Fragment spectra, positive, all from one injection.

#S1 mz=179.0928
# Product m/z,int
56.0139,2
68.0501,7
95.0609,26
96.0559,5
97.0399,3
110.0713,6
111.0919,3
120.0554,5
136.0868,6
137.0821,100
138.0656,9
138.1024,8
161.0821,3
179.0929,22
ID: Likely formula C8H10N4O ([M+H]+, ion C8H11N4O+). Retention 6.7 min.
Peak assignments: m/z 179.0929 C8H11N4O+ (precursor); m/z 138.0656 C6H8N3O+ (C2H3N lost); m/z 137.0821 C6H9N4+ (C2H2O lost); m/z 136.0868 C7H10N3+ (HNCO lost); m/z 120.0554 C6H6N3+ (C2H5NO lost); m/z 110.0713 C5H8N3+ (C3H3NO lost); m/z 96.0559 C4H6N3+ (C4H5NO lost); m/z 95.0609 C5H7N2+ (C3H4N2O lost); m/z 68.0501 C4H6N+

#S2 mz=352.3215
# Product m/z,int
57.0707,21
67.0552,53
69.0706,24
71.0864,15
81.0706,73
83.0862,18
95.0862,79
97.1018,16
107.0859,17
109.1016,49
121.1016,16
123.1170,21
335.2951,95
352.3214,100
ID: Tentatively the lipid FA 22:3 (C22H38O2, [M+NH4]+). Retention 5.6 min.
Peak assignments: m/z 352.3214 C22H42NO2+ (precursor); m/z 335.2951 C22H39O2+ (NH3 lost); m/z 123.1170 C9H15+; m/z 121.1016 C9H13+; m/z 109.1016 C8H13+; m/z 107.0859 C8H11+; m/z 97.1018 C7H13+; m/z 95.0862 C7H11+; m/z 83.0862 C6H11+; m/z 81.0706 C6H9+; m/z 71.0864 C5H11+; m/z 69.0706 C5H9+; m/z 67.0552 C5H7+; m/z 57.0707 C4H9+

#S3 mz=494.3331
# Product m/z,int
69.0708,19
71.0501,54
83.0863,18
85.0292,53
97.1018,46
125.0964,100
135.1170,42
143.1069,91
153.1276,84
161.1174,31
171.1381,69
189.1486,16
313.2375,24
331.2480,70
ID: [M+NH4]+ of C24H44O9; a weak lead is CCCCCCCCCC(CC(=O)O)OC(=O)CC(CCC)OC1OC(C)C(O)C(O)C1O or something close to it. Retention 4.6 min.
Peak assignments: m/z 331.2480 C18H35O5+; m/z 313.2375 C18H33O4+; m/z 189.1486 C10H21O3+; m/z 171.1381 C10H19O2+; m/z 161.1174 C8H17O3+; m/z 153.1276 C10H17O+; m/z 143.1069 C8H15O2+; m/z 135.1170 C10H15+; m/z 125.0964 C8H13O+; m/z 97.1018 C7H13+; m/z 85.0292 C4H5O2+; m/z 83.0863 C6H11+; m/z 71.0501 C4H7O+; m/z 69.0708 C5H9+

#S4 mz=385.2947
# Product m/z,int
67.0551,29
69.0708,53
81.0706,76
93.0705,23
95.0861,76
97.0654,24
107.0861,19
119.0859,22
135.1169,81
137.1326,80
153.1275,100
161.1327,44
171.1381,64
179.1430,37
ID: Tentative composition C22H41O5+. Retention 5.5 min.
Peak assignments: m/z 179.1430 C12H19O+; m/z 171.1381 C10H19O2+; m/z 161.1327 C12H17+; m/z 153.1275 C10H17O+; m/z 137.1326 C10H17+; m/z 135.1169 C10H15+; m/z 119.0859 C9H11+; m/z 107.0861 C8H11+; m/z 97.0654 C6H9O+; m/z 95.0861 C7H11+; m/z 93.0705 C7H9+; m/z 81.0706 C6H9+; m/z 69.0708 C5H9+; m/z 67.0551 C5H7+

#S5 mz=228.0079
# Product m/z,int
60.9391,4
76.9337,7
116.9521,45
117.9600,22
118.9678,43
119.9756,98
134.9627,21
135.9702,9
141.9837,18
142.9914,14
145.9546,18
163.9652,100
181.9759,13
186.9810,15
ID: Reads as inorganic or metal-containing ion. Retention 5.6 min.

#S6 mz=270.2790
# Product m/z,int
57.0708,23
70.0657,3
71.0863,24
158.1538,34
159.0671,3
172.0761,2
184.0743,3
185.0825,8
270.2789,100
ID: Low-mass fragments fit 158.1538 C9H20NO+, 70.0657 C4H8N+. Retention 5.9 min.

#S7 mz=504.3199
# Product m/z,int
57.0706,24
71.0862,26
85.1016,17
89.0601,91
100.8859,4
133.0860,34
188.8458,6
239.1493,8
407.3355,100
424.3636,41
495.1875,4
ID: [M+NH4]+ of C22H46O9S; probably C12-alkyl-5-ethoxy-sulfate, CCCCCCCCCCCCOCCOCCOCCOCCOCCOS(=O)(=O)O or a near isomer. Class: Organic sulfuric acids and derivatives. Retention 5.9 min.
Peak assignments: m/z 407.3355 C22H47O6+ (H3NO3S lost); m/z 239.1493 C10H23O6+; m/z 133.0860 C6H13O3+; m/z 89.0601 C4H9O2+; m/z 85.1016 C6H13+; m/z 71.0862 C5H11+; m/z 57.0706 C4H9+
Structure candidates for C22H46O9S [M+NH4]+, most likely first: 0.71 C12-alkyl-5-ethoxy-sulfate, CCCCCCCCCCCCOCCOCCOCCOCCOCCOS(=O)(=O)O; 0.29 none of these

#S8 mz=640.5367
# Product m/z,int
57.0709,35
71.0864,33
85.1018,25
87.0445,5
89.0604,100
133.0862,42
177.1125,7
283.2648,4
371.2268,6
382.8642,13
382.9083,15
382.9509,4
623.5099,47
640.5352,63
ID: [M+NH4]+ of C34H70O9; a weak lead is CCCCCCCCCCCCCCCCCCOCCOCCOCCOCCOCCOCCOCCOCCO or something close to it. Class: Organooxygen compounds. Retention 7.1 min.
Peak assignments: m/z 640.5352 C34H74NO9+ (precursor); m/z 623.5099 C34H71O9+ (NH3 lost); m/z 371.2268 C16H35O9+; m/z 87.0445 C4H7O2+; m/z 85.1018 C6H13+; m/z 71.0864 C5H11+
Structure candidates for C34H70O9 [M+NH4]+, most likely first: 0.59 CCCCCCCCCCCCCCCCCCOCCOCCOCCOCCOCCOCCOCCOCCO; 0.41 none of these

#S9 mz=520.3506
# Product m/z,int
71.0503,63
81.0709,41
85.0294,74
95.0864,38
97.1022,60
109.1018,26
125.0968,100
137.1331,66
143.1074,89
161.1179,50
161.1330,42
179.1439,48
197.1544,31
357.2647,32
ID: Low-mass fragments fit 161.1330 C12H17+, 161.1179 C8H17O3+, 137.1331 C10H17+, 109.1018 C8H13+. Retention 4.9 min.

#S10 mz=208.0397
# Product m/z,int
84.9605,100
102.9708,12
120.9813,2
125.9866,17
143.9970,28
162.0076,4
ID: Likely calcium adduct ion: CaC7H10N3O2+. Retention 5.6 min.

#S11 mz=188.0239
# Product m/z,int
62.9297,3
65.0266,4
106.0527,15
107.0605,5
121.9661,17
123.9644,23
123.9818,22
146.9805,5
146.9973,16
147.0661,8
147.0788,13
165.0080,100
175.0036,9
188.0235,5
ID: Likely iron adduct ion: FeC5H12N2O2+. A better scan would help confirm this. Retention 8.4 min.

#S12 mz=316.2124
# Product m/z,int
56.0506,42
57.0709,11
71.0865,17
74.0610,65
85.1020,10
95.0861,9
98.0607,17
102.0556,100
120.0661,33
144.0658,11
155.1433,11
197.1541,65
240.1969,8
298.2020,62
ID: [M+H]+ of C16H29NO5; probably 4-hydroxy-2-(3-oxododecanoylamino)butanoic acid, CCCCCCCCCC(=O)CC(=O)NC(CCO)C(=O)O or a near isomer. Retention 3.5 min.
Peak assignments: m/z 298.2020 C16H28NO4+ (H2O lost); m/z 197.1541 C12H21O2+; m/z 155.1433 C10H19O+; m/z 144.0658 C6H10NO3+; m/z 120.0661 C4H10NO3+; m/z 102.0556 C4H8NO2+; m/z 98.0607 C5H8NO+; m/z 95.0861 C7H11+; m/z 85.1020 C6H13+; m/z 74.0610 C3H8NO+; m/z 71.0865 C5H11+
Structure candidates for C16H29NO5 [M+H]+, most likely first: 0.45 4-hydroxy-2-(3-oxododecanoylamino)butanoic acid, CCCCCCCCCC(=O)CC(=O)NC(CCO)C(=O)O; 0.55 none of these

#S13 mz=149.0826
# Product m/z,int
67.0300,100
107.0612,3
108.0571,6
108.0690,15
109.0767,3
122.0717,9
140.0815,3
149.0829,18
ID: Tentative composition C7H9N4+. Possibly formed in the source. Retention 6.9 min.
Peak assignments: m/z 149.0829 C7H9N4+ (precursor); m/z 122.0717 C6H8N3+ (HCN lost); m/z 108.0690 C6H8N2+•; m/z 67.0300 C3H3N2+ (C4H6N2 lost)

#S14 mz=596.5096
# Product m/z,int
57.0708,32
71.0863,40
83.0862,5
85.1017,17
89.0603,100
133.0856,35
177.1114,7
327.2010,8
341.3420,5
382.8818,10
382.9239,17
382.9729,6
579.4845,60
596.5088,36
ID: [M+NH4]+ of C32H66O8; a weak lead is CCCCCCCCCCCCCCCCCCOCCOCCOCCOCCOCCOCCOCCO or something close to it. Retention 7.1 min.
Peak assignments: m/z 596.5088 C32H70NO8+ (precursor); m/z 579.4845 C32H67O8+ (NH3 lost); m/z 327.2010 C14H31O8+; m/z 85.1017 C6H13+; m/z 83.0862 C6H11+; m/z 71.0863 C5H11+; m/z 57.0708 C4H9+
Structure candidates for C32H66O8 [M+NH4]+, most likely first: 0.57 CCCCCCCCCCCCCCCCCCOCCOCCOCCOCCOCCOCCOCCO; 0.43 none of these

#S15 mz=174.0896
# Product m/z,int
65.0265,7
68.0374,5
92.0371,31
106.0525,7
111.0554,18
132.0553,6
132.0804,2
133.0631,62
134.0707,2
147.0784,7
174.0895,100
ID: Precursor loses HCN to 147.0784. Low-mass fragments fit 132.0553 C7H6N3+. Retention 7.2 min.

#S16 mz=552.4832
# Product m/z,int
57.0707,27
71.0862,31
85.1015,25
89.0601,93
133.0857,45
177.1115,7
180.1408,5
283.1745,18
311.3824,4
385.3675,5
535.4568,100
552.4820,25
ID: [M+NH4]+ of C30H62O7; a weak lead is CCCCCCCCCCCCCCCCCCOCCOCCOCCOCCOCCOCCO or something close to it. Class: Organooxygen compounds. Retention 7.1 min.
Peak assignments: m/z 552.4820 C30H66NO7+ (precursor); m/z 535.4568 C30H63O7+ (NH3 lost); m/z 283.1745 C12H27O7+; m/z 85.1015 C6H13+; m/z 71.0862 C5H11+; m/z 57.0707 C4H9+
Structure candidates for C30H62O7 [M+NH4]+, most likely first: 0.63 CCCCCCCCCCCCCCCCCCOCCOCCOCCOCCOCCOCCO; 0.37 none of these

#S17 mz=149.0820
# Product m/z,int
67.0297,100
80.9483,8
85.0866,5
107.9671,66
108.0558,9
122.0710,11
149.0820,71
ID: Likely formula C7H8N4 ([M+H]+, ion C7H9N4+). Retention 8.4 min.
Peak assignments: m/z 149.0820 C7H9N4+ (precursor); m/z 122.0710 C6H8N3+ (HCN lost); m/z 108.0558 C5H6N3+ (C2H3N lost); m/z 67.0297 C3H3N2+ (C4H6N2 lost)
Structure candidates for C7H8N4 [M+H]+, most likely first: 0.05 Cc1nc(C)nc(CC#N)n1 (in silico); 0.05 (2,6-dimethylpyrimidin-4-yl)cyanamide, Cc1cc(NC#N)nc(C)n1; 0.03 4-amino-2,6-dimethylpyrimidine-5-carbonitrile, Cc1nc(C)c(C#N)c(N)n1; 0.87 none of these

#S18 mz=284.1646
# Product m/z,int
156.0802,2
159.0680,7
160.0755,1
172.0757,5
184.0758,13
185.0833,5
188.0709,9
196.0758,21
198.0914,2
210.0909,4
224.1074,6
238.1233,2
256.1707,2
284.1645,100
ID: Formula candidates: C18H22NO2+ 0.78. The first would be C18H21NO2 as [M+H]+. Assuming C18H22NO2+: fragments: 238.1233 C16H16NO+, 224.1074 C15H14NO+, 210.0909 C14H12NO+, 198.0914 C13H12NO+, 196.0758 C13H10NO+, 188.0709 C11H10NO2+, 184.0758 C12H10NO+, 172.0757 C11H10NO+, 160.0755 C10H10NO+, 156.0802 C11H10N+. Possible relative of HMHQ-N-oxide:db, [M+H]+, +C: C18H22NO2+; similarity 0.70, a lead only. Retention 3.6 min.

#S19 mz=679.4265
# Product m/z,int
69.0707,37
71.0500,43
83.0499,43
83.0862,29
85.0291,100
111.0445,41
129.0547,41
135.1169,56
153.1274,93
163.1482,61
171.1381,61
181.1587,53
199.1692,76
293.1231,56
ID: [M+H]+ of C34H62O13; a weak lead is CCCCCCCCCC(CC(=O)OC(CCCCCCC)CC(=O)O)OC1OC(C)C(O)C(O)C1OC1OC(C)C(O)C(O)C1O or something close to it. Retention 5.5 min.
Peak assignments: m/z 293.1231 C12H21O8+; m/z 199.1692 C12H23O2+; m/z 181.1587 C12H21O+; m/z 171.1381 C10H19O2+; m/z 163.1482 C12H19+; m/z 153.1274 C10H17O+; m/z 135.1169 C10H15+; m/z 129.0547 C6H9O3+; m/z 111.0445 C6H7O2+; m/z 85.0291 C4H5O2+; m/z 83.0862 C6H11+; m/z 83.0499 C5H7O+; m/z 71.0500 C4H7O+; m/z 69.0707 C5H9+
Structure candidates for C34H62O13 [M+H]+, most likely first: 0.17 CCCCCCCCCC(CC(=O)OC(CCCCCCC)CC(=O)O)OC1OC(C)C(O)C(O)C1OC1OC(C)C(O)C(O)C1O; 0.14 CCCCCCCCCC(CC(=O)O)OC(=O)CC(CCCCCCC)OC1OC(C)C(O)C(O)C1OC1OC(C)C(O)C(O)C1O; 0.69 none of these

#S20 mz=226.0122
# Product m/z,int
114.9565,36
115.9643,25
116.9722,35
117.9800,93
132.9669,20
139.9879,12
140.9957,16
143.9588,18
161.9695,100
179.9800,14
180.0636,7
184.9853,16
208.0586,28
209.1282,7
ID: Reads as inorganic or metal-containing ion. Retention 6.3 min.

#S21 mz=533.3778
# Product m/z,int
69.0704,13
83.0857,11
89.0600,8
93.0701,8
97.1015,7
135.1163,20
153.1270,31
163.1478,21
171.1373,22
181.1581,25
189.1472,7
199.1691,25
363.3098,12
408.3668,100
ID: Low-mass fragments fit 163.1478 C12H19+, 153.1270 C10H17O+, 135.1163 C10H15+, 97.1015 C7H13+, 93.0701 C7H9+, 89.0600 C4H9O2+, 83.0857 C6H11+, 69.0704 C5H9+. Retention 5.8 min.

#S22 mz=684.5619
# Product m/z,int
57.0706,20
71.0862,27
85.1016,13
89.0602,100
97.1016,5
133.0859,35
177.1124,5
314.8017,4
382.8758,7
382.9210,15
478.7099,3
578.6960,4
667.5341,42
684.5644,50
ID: [M+NH4]+ of C36H74O10; a weak lead is CCCCCCCCCCCCCCCCCCOCCOCCOCCOCCOCCOCCOCCOCCOCCO or something close to it. Retention 7.1 min.
Peak assignments: m/z 684.5644 C36H78NO10+ (precursor); m/z 667.5341 C36H75O10+ (NH3 lost); m/z 97.1016 C7H13+; m/z 85.1016 C6H13+; m/z 71.0862 C5H11+; m/z 57.0706 C4H9+
Structure candidates for C36H74O10 [M+NH4]+, most likely first: 0.52 CCCCCCCCCCCCCCCCCCOCCOCCOCCOCCOCCOCCOCCOCCOCCO; 0.48 none of these

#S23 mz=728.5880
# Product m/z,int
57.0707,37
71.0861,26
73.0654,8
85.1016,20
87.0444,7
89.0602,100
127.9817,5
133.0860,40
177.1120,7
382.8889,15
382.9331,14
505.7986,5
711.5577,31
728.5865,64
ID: Low-mass fragments fit 133.0860 C6H13O3+, 89.0602 C4H9O2+, 87.0444 C4H7O2+, 85.1016 C6H13+, 73.0654 C4H9O+, 71.0861 C5H11+. Possible markers: 133.0860 (polyethylene glycol unit), 89.0602 (polyethylene glycol unit). Retention 7.1 min.

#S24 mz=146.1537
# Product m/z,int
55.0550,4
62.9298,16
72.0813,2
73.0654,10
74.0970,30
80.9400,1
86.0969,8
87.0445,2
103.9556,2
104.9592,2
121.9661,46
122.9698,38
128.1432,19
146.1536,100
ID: Likely formula C8H19NO ([M+H]+, ion C8H20NO+). Retention 8.4 min.

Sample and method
Mass spectrometer: Q Exactive Focus
Preparation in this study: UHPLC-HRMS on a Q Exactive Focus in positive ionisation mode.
Run type: pooled QC
Method: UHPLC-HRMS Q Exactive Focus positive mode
Dataset: PA M1 PA14 dataset workshop material
MassIVE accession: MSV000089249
